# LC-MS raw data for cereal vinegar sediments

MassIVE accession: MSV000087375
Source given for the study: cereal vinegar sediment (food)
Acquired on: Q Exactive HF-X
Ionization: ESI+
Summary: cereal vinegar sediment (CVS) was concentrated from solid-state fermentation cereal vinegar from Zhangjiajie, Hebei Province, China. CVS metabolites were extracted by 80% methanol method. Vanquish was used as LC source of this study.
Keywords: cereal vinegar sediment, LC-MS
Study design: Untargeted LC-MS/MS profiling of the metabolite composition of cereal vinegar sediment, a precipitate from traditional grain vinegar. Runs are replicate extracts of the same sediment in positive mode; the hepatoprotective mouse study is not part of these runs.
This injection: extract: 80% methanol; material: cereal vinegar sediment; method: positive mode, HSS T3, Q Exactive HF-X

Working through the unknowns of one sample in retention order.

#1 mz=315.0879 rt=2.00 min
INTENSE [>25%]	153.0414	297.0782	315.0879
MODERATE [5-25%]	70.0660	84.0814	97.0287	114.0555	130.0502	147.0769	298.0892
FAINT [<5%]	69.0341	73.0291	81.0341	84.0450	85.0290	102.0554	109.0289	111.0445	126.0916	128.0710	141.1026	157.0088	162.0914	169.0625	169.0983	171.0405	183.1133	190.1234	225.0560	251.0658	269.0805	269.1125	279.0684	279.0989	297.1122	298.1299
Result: Mass differences fit H2O to 297.0782. Fragments with one fitting formula: 171.0405 C6H7N2O4+, 169.0983 C8H13N2O2+, 147.0769 C5H11N2O3+, 141.1026 C7H13N2O+, 130.0502 C5H8NO3+, 128.0710 C6H10NO2+, 126.0916 C7H12NO+, 114.0555 C5H8NO2+, 111.0445 C6H7O2+, 109.0289 C6H5O2+, 102.0554 C4H8NO2+, 97.0287 C5H5O2+, 85.0290 C4H5O2+, 84.0814 C5H10N+, 84.0450 C4H6NO+, 81.0341 C5H5O+, 73.0291 C3H5O2+, 70.0660 C4H8N+, 69.0341 C4H5O+.

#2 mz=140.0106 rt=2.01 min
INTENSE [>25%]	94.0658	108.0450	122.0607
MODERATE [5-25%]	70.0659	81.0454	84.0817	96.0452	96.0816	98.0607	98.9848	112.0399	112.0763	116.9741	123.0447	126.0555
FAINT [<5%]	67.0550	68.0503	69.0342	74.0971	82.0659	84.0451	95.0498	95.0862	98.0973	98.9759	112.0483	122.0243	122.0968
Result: Unknown.

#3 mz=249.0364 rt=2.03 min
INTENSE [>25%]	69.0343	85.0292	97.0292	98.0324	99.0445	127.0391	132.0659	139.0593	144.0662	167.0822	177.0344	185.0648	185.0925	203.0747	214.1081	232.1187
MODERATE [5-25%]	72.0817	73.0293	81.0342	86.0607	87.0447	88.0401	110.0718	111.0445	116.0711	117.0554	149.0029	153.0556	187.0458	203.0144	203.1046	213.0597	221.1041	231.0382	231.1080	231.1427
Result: Mass differences fit HCl to 213.0597. Fragments with one fitting formula: 153.0556 C8H9O3+, 127.0391 C6H7O3+, 111.0445 C6H7O2+, 99.0445 C5H7O2+, 97.0292 C5H5O2+, 88.0401 C3H6NO2+, 87.0447 C4H7O2+, 85.0292 C4H5O2+, 81.0342 C5H5O+, 69.0343 C4H5O+.

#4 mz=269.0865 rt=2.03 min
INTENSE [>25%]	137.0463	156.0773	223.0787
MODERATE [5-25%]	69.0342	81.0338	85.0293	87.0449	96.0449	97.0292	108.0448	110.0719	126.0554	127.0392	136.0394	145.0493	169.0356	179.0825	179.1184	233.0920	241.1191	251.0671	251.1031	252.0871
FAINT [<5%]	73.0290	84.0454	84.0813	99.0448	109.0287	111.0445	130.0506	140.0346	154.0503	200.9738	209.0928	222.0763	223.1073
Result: Fragments with one fitting formula: 156.0773 C6H10N3O2+, 110.0719 C5H8N3+, 108.0448 C6H6NO+, 97.0292 C5H5O2+, 87.0449 C4H7O2+, 85.0293 C4H5O2+, 81.0338 C5H5O+, 69.0342 C4H5O+.

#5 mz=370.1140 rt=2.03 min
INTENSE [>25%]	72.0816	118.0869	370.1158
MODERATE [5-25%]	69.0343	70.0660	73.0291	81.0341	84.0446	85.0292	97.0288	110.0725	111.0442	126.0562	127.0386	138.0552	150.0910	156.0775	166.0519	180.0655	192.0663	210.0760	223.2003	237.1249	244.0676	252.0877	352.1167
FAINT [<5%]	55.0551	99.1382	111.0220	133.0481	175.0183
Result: Fragments with one fitting formula: 156.0775 C6H10N3O2+, 138.0552 C7H8NO2+, 118.0869 C5H12NO2+, 111.0442 C6H7O2+, 97.0288 C5H5O2+, 85.0292 C4H5O2+, 84.0446 C4H6NO+, 81.0341 C5H5O+, 73.0291 C3H5O2+, 72.0816 C4H10N+, 70.0660 C4H8N+, 69.0343 C4H5O+. Ranked ion formulas (unconfirmed): C17H16N5O5+, score 0.10.

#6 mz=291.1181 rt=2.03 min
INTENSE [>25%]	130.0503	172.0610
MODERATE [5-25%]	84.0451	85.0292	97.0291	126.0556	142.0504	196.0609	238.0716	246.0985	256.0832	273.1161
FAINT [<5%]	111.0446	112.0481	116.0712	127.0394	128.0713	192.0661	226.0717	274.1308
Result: Fragments with one fitting formula: 142.0504 C6H8NO3+, 130.0503 C5H8NO3+, 126.0556 C6H8NO2+, 97.0291 C5H5O2+, 85.0292 C4H5O2+, 84.0451 C4H6NO+.

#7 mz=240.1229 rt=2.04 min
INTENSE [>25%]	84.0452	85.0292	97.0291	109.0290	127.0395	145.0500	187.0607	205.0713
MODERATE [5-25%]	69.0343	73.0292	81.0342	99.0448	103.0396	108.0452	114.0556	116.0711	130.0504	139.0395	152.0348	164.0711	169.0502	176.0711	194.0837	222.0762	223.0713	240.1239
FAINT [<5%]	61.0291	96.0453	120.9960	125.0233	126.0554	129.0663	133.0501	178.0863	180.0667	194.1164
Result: Fragments with one fitting formula: 169.0502 C8H9O4+, 145.0500 C6H9O4+, 139.0395 C7H7O3+, 130.0504 C5H8NO3+, 127.0395 C6H7O3+, 116.0711 C5H10NO2+, 114.0556 C5H8NO2+, 109.0290 C6H5O2+, 108.0452 C6H6NO+, 103.0396 C4H7O3+, 99.0448 C5H7O2+, 97.0291 C5H5O2+, 85.0292 C4H5O2+, 84.0452 C4H6NO+, 81.0342 C5H5O+, 73.0292 C3H5O2+, 69.0343 C4H5O+.

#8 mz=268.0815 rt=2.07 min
INTENSE [>25%]	222.0768 [C11H12NO4+ (CH2O2 lost)]	268.0821 [C12H14NO6+ precursor]
MODERATE [5-25%]	97.0290 [C5H5O2+]	136.0624	137.0465	176.0710 [C10H10NO2+ (C2H4O4 lost)]	250.1010
FAINT [<5%]	81.0342	156.0771	157.0800	163.0633	222.1053	223.0783
Result: Ion C12H14NO6+, likely [M+H]+ of C12H13NO6; structure open. Confidence 0.74.

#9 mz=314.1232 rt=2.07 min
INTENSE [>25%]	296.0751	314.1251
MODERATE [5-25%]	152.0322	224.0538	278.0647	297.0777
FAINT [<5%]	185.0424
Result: Ion formula probably C14H20NO7+. This ion alone may not settle the call.

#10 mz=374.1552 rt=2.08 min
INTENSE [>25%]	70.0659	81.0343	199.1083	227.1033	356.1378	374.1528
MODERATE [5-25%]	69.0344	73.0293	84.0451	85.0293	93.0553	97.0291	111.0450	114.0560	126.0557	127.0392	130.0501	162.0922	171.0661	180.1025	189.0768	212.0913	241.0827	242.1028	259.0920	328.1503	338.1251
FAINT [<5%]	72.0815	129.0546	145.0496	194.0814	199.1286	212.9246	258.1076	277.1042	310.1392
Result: Fragments with one fitting formula: 171.0661 C8H11O4+, 130.0501 C5H8NO3+, 127.0392 C6H7O3+, 126.0557 C6H8NO2+, 114.0560 C5H8NO2+, 111.0450 C6H7O2+, 97.0291 C5H5O2+, 93.0553 C3H9O3+, 85.0293 C4H5O2+, 84.0451 C4H6NO+, 81.0343 C5H5O+, 70.0659 C4H8N+. Ranked ion formulas (unconfirmed): C15H24N3O8+, score 0.43.

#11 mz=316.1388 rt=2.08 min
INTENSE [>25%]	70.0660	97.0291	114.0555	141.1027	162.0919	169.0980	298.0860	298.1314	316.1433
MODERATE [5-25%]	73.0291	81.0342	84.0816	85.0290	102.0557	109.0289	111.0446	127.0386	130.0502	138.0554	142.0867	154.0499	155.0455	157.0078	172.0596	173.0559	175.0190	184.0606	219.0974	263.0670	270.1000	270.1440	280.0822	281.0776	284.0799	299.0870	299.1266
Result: Fragments with one fitting formula: 169.0980 C8H13N2O2+, 155.0455 C6H7N2O3+, 142.0867 C7H12NO2+, 141.1027 C7H13N2O+, 138.0554 C7H8NO2+, 130.0502 C5H8NO3+, 114.0555 C5H8NO2+, 111.0446 C6H7O2+, 109.0289 C6H5O2+, 102.0557 C4H8NO2+, 97.0291 C5H5O2+, 85.0290 C4H5O2+, 84.0816 C5H10N+, 81.0342 C5H5O+, 73.0291 C3H5O2+, 70.0660 C4H8N+.

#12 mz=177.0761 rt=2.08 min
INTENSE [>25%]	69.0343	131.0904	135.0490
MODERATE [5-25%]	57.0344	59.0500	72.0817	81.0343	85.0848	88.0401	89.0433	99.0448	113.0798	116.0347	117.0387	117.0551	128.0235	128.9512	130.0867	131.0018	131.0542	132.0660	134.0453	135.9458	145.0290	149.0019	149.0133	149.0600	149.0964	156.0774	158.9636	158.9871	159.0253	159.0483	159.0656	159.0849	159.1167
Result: Ion formula probably C7H13O5+. Much of the strong signal is not assigned to this ion.

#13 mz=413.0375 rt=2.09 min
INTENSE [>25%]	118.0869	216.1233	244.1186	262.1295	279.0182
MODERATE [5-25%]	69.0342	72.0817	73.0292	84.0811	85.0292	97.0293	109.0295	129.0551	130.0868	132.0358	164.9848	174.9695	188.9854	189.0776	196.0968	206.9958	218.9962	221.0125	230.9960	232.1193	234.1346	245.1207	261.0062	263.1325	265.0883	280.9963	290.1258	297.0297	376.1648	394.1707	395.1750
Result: Fragments with one fitting formula: 130.0868 C6H12NO2+, 129.0551 C6H9O3+, 118.0869 C5H12NO2+, 97.0293 C5H5O2+, 85.0292 C4H5O2+, 84.0811 C5H10N+, 73.0292 C3H5O2+, 69.0342 C4H5O+.

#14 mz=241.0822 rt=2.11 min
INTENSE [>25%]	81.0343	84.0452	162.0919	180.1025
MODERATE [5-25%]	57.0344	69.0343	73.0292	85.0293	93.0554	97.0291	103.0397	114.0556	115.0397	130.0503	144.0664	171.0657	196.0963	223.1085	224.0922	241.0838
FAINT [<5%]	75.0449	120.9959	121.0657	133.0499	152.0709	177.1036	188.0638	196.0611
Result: Fragments with one fitting formula: 144.0664 C6H10NO3+, 130.0503 C5H8NO3+, 115.0397 C5H7O3+, 114.0556 C5H8NO2+, 103.0397 C4H7O3+, 97.0291 C5H5O2+, 93.0554 C3H9O3+, 85.0293 C4H5O2+, 84.0452 C4H6NO+, 81.0343 C5H5O+, 73.0292 C3H5O2+, 69.0343 C4H5O+.

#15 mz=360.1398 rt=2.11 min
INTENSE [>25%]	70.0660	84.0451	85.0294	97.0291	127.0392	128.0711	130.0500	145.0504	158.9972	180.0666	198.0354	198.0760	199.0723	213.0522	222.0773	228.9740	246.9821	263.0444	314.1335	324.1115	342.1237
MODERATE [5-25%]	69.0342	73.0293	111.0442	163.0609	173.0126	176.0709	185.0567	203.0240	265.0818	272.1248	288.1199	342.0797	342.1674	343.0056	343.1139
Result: Mass differences fit NH3 to 343.1139. Fragments with one fitting formula: 163.0609 C6H11O5+, 145.0504 C6H9O4+, 130.0500 C5H8NO3+, 128.0711 C6H10NO2+, 127.0392 C6H7O3+, 111.0442 C6H7O2+, 97.0291 C5H5O2+, 84.0451 C4H6NO+, 70.0660 C4H8N+, 69.0342 C4H5O+.

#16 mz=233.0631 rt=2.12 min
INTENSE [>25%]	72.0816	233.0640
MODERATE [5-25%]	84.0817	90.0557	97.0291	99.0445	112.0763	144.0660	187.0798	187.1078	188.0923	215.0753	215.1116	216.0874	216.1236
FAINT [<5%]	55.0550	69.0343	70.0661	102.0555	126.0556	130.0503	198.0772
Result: Fragments with one fitting formula: 112.0763 C6H10NO+, 97.0291 C5H5O2+.
